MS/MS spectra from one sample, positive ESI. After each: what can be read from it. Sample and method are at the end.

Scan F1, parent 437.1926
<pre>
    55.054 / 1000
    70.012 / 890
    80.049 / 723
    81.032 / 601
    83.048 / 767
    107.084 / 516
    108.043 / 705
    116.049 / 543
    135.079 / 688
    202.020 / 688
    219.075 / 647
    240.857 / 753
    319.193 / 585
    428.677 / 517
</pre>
Small ions: 116.049 C8H6N+, 80.049 C5H6N+, 55.054 C4H7+. Observed at 9.0 min.

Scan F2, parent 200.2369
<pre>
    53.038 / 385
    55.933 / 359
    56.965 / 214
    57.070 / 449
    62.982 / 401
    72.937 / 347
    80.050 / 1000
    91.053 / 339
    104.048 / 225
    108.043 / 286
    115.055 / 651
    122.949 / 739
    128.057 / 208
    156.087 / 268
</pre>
Ion formula probably C13H30N+. Much of the strong signal is not assigned to this ion. Observed at 8.3 min.

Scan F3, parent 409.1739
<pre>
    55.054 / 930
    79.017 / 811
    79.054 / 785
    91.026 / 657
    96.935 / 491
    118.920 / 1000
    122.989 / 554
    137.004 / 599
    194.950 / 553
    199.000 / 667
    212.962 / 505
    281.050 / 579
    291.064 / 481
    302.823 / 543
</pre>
Ion formula probably C19H31NaO6P+. This ion alone may not settle the call. Much of the strong signal is not assigned to this ion. Observed at 9.3 min.

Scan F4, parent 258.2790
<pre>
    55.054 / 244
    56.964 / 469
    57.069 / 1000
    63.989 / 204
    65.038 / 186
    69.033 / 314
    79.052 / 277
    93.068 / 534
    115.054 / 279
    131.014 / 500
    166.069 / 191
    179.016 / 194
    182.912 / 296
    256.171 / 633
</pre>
Ion formula probably C16H36NO+. Much of the strong signal is not assigned to this ion. Observed at 9.3 min.

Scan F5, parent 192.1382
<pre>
    51.023 / 141 "C4H3+ (loss of C8H15NO)"
    53.038 / 135 "C4H5+ (loss of C8H13NO)"
    56.964 / 238
    57.069 / 166 "C4H9+ (loss of C8H9NO)"
    65.039 / 115 "C5H5+ (loss of C7H13NO)"
    77.038 / 665 "C6H5+ (loss of C6H13NO)"
    79.054 / 190 "C6H7+ (loss of C6H11NO)"
    91.054 / 1000 "C7H7+ (loss of C5H11NO)"
    107.049 / 191 "C7H7O+ (loss of C5H11N)"
    115.054 / 391 "C9H7+ (loss of C3H11NO)"
    116.060 / 112
    117.070 / 115 "C9H9+ (loss of C3H9NO)"
    131.048 / 126
    176.106 / 112 "C11H14NO+ (loss of CH4)"
</pre>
Ion C12H18NO+, likely [M+H]+ of C12H17NO; structure open. Observed at 8.5 min.

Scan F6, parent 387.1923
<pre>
    55.054 / 295 "C4H7+"
    56.964 / 66
    57.069 / 641 "C4H9+"
    71.049 / 381 "C4H7O+"
    77.039 / 528 "C6H5+"
    83.049 / 306 "C5H7O+"
    91.054 / 62 "C7H7+"
    98.984 / 58 "H4O4P+"
    128.061 / 64
    129.070 / 63 "C10H9+"
    147.118 / 64
    157.006 / 115 "C6H6O3P+"
    175.015 / 1000 "C6H8O4P+"
    176.017 / 75
</pre>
Ion C19H32O6P+, likely [M+H]+ of C19H31O6P; structure open. Observed at 9.3 min.
Chance of each structure for C19H31O6P [M+H]+: CC(C)(C)c1ccc(OP2(=O)OCC(CO)(CO)CO2)c(C(C)(C)C)c1 (in silico), p=0.17; something else, p=0.83

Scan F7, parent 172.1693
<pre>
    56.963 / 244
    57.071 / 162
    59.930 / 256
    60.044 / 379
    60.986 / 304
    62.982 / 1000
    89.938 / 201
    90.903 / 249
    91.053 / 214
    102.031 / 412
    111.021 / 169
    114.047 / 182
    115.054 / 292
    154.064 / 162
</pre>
Ion formula probably C10H22NO+. Much of the strong signal is not assigned to this ion. Observed at 9.0 min.

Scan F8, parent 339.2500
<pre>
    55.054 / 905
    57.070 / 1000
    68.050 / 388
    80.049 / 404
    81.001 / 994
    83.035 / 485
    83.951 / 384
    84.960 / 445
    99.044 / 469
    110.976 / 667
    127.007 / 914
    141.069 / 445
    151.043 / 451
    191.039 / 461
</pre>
Small ions: 99.044 C5H7O2+, 80.049 C5H6N+, 57.070 C4H9+, 55.054 C4H7+. Observed at 9.1 min.

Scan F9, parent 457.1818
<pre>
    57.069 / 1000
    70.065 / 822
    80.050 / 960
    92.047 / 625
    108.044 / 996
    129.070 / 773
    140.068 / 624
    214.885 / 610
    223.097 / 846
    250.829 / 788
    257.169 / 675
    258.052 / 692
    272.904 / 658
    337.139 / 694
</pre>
Small ions: 129.070 C10H9+, 108.044 C6H6NO+, 80.050 C5H6N+, 70.065 C4H8N+, 57.069 C4H9+. Often a marker: 70.065 (proline immonium); isomers are possible. Observed at 8.9 min.

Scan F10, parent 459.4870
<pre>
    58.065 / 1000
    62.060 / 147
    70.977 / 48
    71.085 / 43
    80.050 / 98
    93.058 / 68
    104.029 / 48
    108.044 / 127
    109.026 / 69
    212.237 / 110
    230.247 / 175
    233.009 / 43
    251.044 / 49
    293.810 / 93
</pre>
Small ions: 80.050 C5H6N+, 62.060 C2H8NO+, 58.065 C3H8N+. Observed at 8.7 min.

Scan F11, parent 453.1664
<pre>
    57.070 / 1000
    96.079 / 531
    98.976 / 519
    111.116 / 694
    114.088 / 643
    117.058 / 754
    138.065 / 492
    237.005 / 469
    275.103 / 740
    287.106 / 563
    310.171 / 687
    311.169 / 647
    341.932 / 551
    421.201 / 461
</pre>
Small ions: 111.116 C8H15+, 57.070 C4H9+. Observed at 9.5 min.

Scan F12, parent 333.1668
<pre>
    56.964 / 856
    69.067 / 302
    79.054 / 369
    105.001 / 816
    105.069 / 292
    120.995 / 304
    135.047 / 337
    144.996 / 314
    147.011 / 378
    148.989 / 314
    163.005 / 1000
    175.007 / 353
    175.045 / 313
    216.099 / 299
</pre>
Ion formula probably C15H21N6O3+. A better scan would help confirm this. Much of the strong signal is not assigned to this ion. Observed at 8.9 min.

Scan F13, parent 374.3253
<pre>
    55.054 / 94 "C4H7+"
    56.964 / 189
    57.034 / 41 "C3H5O+"
    57.070 / 1000 "C4H9+"
    58.073 / 101
    67.054 / 75 "C5H7+"
    69.070 / 84 "C5H9+"
    71.086 / 216 "C5H11+"
    83.086 / 56 "C6H11+"
    85.102 / 79 "C6H13+"
    95.086 / 71 "C7H11+"
    109.101 / 76 "C8H13+"
    204.095 / 42
    271.036 / 46
</pre>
Ion formula probably C21H44NO4+. Observed at 9.8 min.

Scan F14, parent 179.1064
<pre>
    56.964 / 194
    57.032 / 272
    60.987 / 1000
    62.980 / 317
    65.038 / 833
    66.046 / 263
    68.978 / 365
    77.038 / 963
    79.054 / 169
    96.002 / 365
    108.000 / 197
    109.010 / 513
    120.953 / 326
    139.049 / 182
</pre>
Ion C11H15O2+, likely [M+H]+ of C11H14O2; structure open. Much of the strong signal is not assigned to this ion. Observed at 8.5 min.

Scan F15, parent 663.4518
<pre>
    57.070 / 543 "C4H9+"
    92.059 / 46
    140.068 / 43
    147.116 / 112
    307.106 / 82
    327.077 / 602 "C18H16O4P+"
    328.082 / 97
    383.139 / 836 "C22H24O4P+"
    384.140 / 196
    439.202 / 1000 "C26H32O4P+"
    440.204 / 459
    495.264 / 525 "C30H40O4P+ (loss of C12H24)"
    496.268 / 238
    497.268 / 53
</pre>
Likely Tris(2,4-di-tert-butylphenyl)phosphate, CC(C)(C)c1ccc(OP(=O)(Oc2ccc(C(C)(C)C)cc2C(C)(C)C)Oc2ccc(C(C)(C)C)cc2C(C)(C)C)c(C(C)(C)C)c1 or a close isomer (C42H63O4P, [M+H]+). Observed at 9.4 min.
Chance of each structure for C42H63O4P [M+H]+: Tris(2,4-di-tert-butylphenyl)phosphate, CC(C)(C)c1ccc(OP(=O)(Oc2ccc(C(C)(C)C)cc2C(C)(C)C)Oc2ccc(C(C)(C)C)cc2C(C)(C)C)c(C(C)(C)C)c1, p=0.40; tris(3,5-ditert-butylphenyl) phosphate, CC(C)(C)c1cc(OP(=O)(Oc2cc(C(C)(C)C)cc(C(C)(C)C)c2)Oc2cc(C(C)(C)C)cc(C(C)(C)C)c2)cc(C(C)(C)C)c1, p=0.03; something else, p=0.57

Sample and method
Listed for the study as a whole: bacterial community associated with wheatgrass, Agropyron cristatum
Instrument: Agilent iFunnel 6550 Q-ToF LC/MS System
Study design: Time-course study of the metabolic stability of control and wheatgrass-associated mixed microbial cultures.
Material: mixed microbial culture
Project: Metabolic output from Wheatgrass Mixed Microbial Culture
Keywords: stability, MMC
